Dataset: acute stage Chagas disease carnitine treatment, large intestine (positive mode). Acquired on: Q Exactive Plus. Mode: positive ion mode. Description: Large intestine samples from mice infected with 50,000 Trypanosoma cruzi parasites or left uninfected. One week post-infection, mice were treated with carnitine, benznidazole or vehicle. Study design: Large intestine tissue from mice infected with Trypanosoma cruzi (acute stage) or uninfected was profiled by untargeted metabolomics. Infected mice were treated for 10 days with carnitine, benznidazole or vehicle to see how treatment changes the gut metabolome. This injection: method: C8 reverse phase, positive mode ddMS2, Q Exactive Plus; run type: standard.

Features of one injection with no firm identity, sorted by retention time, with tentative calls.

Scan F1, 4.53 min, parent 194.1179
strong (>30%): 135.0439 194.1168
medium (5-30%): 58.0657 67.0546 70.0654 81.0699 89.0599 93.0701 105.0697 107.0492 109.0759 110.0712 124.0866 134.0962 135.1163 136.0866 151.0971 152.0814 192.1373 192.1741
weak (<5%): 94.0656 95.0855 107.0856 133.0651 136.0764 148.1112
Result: Ion C11H16NO2+, likely [M+H]+ of C11H15NO2; structure open. (p = 0.82).
Peak formulas, by exact mass: 58.0657: C3H8N+; 67.0546: C5H7+; 70.0654: C4H8N+; 81.0699: C6H9+; 93.0701: C7H9+; 94.0656: C6H8N+; 95.0855: C7H11+; 105.0697: C8H9+; 107.0492: C7H7O+; 107.0856: C8H11+; 133.0651: C9H9O+; 134.0962: C9H12N+; 135.0439: C8H7O2+; 135.1163: C10H15+; 136.0764: C8H10NO+; 194.1168: precursor

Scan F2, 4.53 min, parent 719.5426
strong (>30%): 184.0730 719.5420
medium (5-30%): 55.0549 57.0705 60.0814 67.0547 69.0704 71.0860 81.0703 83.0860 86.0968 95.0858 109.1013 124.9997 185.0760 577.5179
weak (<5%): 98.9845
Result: Low-mass fragments fit 109.1013 C8H13+, 95.0858 C7H11+, 86.0968 C5H12N+, 83.0860 C6H11+, 81.0703 C6H9+, 71.0860 C5H11+, 69.0704 C5H9+, 67.0547 C5H7+, 60.0814 C3H10N+, 57.0705 C4H9+, 55.0549 C4H7+.

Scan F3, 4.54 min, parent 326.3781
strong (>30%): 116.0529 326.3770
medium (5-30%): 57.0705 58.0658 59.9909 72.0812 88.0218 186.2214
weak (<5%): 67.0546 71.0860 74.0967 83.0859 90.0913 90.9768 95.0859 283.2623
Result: Composition C22H48N+; not identified further.

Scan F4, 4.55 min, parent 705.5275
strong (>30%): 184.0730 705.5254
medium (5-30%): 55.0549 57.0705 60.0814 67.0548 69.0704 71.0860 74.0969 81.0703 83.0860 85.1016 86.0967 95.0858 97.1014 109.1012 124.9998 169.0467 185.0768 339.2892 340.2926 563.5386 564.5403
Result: Low-mass fragments fit 109.1012 C8H13+, 97.1014 C7H13+, 95.0858 C7H11+, 86.0967 C5H12N+, 85.1016 C6H13+, 83.0860 C6H11+, 81.0703 C6H9+, 74.0969 C4H12N+, 71.0860 C5H11+, 69.0704 C5H9+, 67.0548 C5H7+, 60.0814 C3H10N+, 57.0705 C4H9+, 55.0549 C4H7+.

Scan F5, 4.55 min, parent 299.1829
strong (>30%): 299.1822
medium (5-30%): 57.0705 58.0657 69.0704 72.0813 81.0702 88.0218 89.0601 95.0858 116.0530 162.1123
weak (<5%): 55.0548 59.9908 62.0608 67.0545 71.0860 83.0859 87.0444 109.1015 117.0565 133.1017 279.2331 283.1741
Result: Low-mass fragments fit 133.1017 C10H13+, 109.1015 C8H13+, 95.0858 C7H11+, 89.0601 C4H9O2+, 87.0444 C4H7O2+, 83.0859 C6H11+, 81.0702 C6H9+, 72.0813 C4H10N+, 71.0860 C5H11+, 69.0704 C5H9+, 67.0545 C5H7+, 62.0608 C2H8NO+, 58.0657 C3H8N+, 57.0705 C4H9+, 55.0548 C4H7+. Commonly read as 89.0601 (polyethylene glycol unit), though other structures fit.

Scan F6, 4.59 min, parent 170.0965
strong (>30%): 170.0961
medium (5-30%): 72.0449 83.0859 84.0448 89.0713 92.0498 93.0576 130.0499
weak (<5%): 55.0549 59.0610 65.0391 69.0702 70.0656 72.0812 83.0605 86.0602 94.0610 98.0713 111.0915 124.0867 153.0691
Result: Composition C12H12N+; not identified further.

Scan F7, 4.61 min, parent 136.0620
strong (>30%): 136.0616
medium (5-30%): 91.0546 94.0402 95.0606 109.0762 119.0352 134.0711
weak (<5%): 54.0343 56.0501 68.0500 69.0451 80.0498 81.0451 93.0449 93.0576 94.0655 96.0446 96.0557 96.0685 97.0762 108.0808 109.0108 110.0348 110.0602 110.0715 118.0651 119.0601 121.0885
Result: Composition C5H6N5+; not identified further.

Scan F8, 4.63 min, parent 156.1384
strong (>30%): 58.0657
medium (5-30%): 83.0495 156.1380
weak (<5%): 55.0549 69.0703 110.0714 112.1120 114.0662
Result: [M+H]+ of C9H17NO, probably Triacetonamine, CC1(C)CC(=O)CC(C)(C)N1. (p = 0.82).
Possible structures for C9H17NO [M+H]+ (probability): 82% Triacetonamine, CC1(C)CC(=O)CC(C)(C)N1; 18% other
Peak formulas, by exact mass: 55.0549: C4H7+; 58.0657: C3H8N+; 69.0703: C5H9+; 83.0495: C5H7O+; 112.1120: C7H14N+; 156.1380: precursor

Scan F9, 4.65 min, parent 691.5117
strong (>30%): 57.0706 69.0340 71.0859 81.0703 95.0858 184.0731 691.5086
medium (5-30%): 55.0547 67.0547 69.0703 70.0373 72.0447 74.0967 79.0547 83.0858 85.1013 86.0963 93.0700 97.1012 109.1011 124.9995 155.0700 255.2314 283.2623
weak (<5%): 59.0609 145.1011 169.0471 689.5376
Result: Low-mass fragments fit 145.1011 C11H13+, 109.1011 C8H13+, 97.1012 C7H13+, 95.0858 C7H11+, 93.0700 C7H9+, 86.0963 C5H12N+, 85.1013 C6H13+, 83.0858 C6H11+, 81.0703 C6H9+, 79.0547 C6H7+, 74.0967 C4H12N+, 72.0447 C3H6NO+, 71.0859 C5H11+, 69.0703 C5H9+, 69.0340 C4H5O+, 67.0547 C5H7+, 59.0609 C2H7N2+, 57.0706 C4H9+, 55.0547 C4H7+. Candidate ion formulas, none certain: C36H71N2O10+ (score 0.15, explains 97%).

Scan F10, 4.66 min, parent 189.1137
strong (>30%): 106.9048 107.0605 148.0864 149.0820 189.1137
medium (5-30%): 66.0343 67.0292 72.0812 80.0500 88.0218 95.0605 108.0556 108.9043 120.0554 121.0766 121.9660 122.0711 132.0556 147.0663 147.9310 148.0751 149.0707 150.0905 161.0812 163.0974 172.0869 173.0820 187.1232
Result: Ion formula probably C10H13N4+. (p = 0.63).
Peak formulas, by exact mass: 66.0343: C4H4N+; 67.0292: C3H3N2+; 72.0812: C4H10N+; 80.0500: C5H6N+; 95.0605: C5H7N2+; 107.0605: C6H7N2+; 108.0556: C5H6N3+; 120.0554: C6H6N3+; 121.0766: C7H9N2+; 122.0711: C6H8N3+; 132.0556: C7H6N3+; 147.0663: C7H7N4+; 148.0751: C7H8N4+•; 148.0864: C8H10N3+; 149.0820: C7H9N4+; 150.0905: C7H10N4+•; 163.0974: C8H11N4+; 172.0869: C10H10N3+; 173.0820: C9H9N4+; 189.1137: precursor

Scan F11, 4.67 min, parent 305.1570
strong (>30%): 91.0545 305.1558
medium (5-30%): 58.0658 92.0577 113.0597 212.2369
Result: Low-mass fragments fit 113.0597 C6H9O2+, 91.0545 C7H7+, 58.0658 C3H8N+. Commonly read as 91.0545 (benzyl or tropylium), though other structures fit.

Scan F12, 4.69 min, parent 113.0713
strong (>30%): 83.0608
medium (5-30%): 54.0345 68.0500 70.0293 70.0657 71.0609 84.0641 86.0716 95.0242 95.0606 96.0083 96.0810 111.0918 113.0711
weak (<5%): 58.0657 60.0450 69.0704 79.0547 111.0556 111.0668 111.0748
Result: Ion C5H9N2O+, likely [M+H]+ of C5H8N2O; structure open. (p = 0.73).
Possible structures for C5H8N2O [M+H]+ (probability): 5% 2H-pyrimidin-1-ylmethanol, OCN1C=CC=NC1; 5% 3-(2-oxoethylamino)propanenitrile, N#CCCNCC=O; 90% other
Peak formulas, by exact mass: 54.0345: C3H4N+; 58.0657: C3H8N+; 60.0450: C2H6NO+; 68.0500: C4H6N+; 70.0293: C3H4NO+; 70.0657: C4H8N+; 71.0609: C3H7N2+; 83.0608: C4H7N2+; 95.0606: C5H7N2+; 113.0711: precursor

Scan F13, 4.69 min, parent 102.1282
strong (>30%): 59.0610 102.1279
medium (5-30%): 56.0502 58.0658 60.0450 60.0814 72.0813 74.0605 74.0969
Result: Composition C6H16N+; not identified further. Much of the strong signal is not assigned to this ion.

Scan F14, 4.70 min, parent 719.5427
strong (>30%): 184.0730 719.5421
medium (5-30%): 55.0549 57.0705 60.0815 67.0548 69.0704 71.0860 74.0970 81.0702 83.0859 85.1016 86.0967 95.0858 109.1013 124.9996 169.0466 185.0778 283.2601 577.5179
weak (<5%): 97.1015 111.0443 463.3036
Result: Low-mass fragments fit 109.1013 C8H13+, 95.0858 C7H11+, 86.0967 C5H12N+, 85.1016 C6H13+, 83.0859 C6H11+, 81.0702 C6H9+, 74.0970 C4H12N+, 71.0860 C5H11+, 69.0704 C5H9+, 67.0548 C5H7+, 60.0815 C3H10N+, 57.0705 C4H9+, 55.0549 C4H7+.

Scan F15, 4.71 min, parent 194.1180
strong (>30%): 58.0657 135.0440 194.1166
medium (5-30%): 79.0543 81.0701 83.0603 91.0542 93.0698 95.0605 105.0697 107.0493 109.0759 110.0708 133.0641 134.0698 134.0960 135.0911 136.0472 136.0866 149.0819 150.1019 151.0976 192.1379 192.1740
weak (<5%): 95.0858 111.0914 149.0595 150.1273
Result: Ion C11H16NO2+, likely [M+H]+ of C11H15NO2; structure open. (p = 0.76).
Peak formulas, by exact mass: 58.0657: C3H8N+; 79.0543: C6H7+; 81.0701: C6H9+; 91.0542: C7H7+; 93.0698: C7H9+; 95.0858: C7H11+; 105.0697: C8H9+; 107.0493: C7H7O+; 133.0641: C9H9O+; 134.0960: C9H12N+; 135.0440: C8H7O2+; 149.0595: C9H9O2+; 150.1273: C10H16N+; 194.1166: precursor

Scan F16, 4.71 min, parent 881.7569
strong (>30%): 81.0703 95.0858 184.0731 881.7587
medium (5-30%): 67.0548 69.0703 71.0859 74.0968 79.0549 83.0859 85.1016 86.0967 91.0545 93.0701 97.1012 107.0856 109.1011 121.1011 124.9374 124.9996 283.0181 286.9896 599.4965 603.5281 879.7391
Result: Low-mass fragments fit 121.1011 C9H13+, 109.1011 C8H13+, 107.0856 C8H11+, 97.1012 C7H13+, 95.0858 C7H11+, 93.0701 C7H9+, 91.0545 C7H7+, 86.0967 C5H12N+, 85.1016 C6H13+, 83.0859 C6H11+, 81.0703 C6H9+, 79.0549 C6H7+, 74.0968 C4H12N+, 71.0859 C5H11+, 69.0703 C5H9+, 67.0548 C5H7+.

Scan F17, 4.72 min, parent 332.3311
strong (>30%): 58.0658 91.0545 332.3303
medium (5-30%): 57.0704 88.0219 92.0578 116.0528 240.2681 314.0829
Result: [M]+ of C23H42N; probably Benzyl-dimethyl-tetradecylammonium, CCCCCCCCCCCCCC[N+](C)(C)Cc1ccccc1 or a near isomer. (p = 0.79).
Possible structures for C23H42N [M]+ (probability): 79% Benzyl-dimethyl-tetradecylammonium, CCCCCCCCCCCCCC[N+](C)(C)Cc1ccccc1; 21% other
Peak formulas, by exact mass: 57.0704: C4H9+; 58.0658: C3H8N+; 91.0545: C7H7+; 240.2681: C16H34N+; 332.3303: precursor

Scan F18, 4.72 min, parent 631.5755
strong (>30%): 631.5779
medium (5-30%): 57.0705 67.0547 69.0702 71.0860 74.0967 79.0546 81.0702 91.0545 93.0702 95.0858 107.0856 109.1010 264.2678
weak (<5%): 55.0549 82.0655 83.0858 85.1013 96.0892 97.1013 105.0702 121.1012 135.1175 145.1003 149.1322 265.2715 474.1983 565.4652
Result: Low-mass fragments fit 149.1322 C11H17+, 135.1175 C10H15+, 121.1012 C9H13+, 109.1010 C8H13+, 107.0856 C8H11+, 105.0702 C8H9+, 97.1013 C7H13+, 95.0858 C7H11+, 93.0702 C7H9+, 91.0545 C7H7+, 85.1013 C6H13+, 83.0858 C6H11+, 82.0655 C5H8N+, 81.0702 C6H9+, 79.0546 C6H7+, 74.0967 C4H12N+, 71.0860 C5H11+, 69.0702 C5H9+, 67.0547 C5H7+, 57.0705 C4H9+, 55.0549 C4H7+. Commonly read as 91.0545 (benzyl or tropylium), though other structures fit. Candidate ion formulas, none certain: C40H75N2O3+ (score 0.15, explains 88%).

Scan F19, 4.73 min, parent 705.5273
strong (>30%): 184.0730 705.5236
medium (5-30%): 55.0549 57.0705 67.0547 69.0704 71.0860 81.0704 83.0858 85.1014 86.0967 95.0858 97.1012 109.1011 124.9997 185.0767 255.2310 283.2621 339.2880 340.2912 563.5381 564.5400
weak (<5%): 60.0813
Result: Low-mass fragments fit 109.1011 C8H13+, 97.1012 C7H13+, 95.0858 C7H11+, 86.0967 C5H12N+, 85.1014 C6H13+, 83.0858 C6H11+, 81.0704 C6H9+, 71.0860 C5H11+, 69.0704 C5H9+, 67.0547 C5H7+, 57.0705 C4H9+, 55.0549 C4H7+.
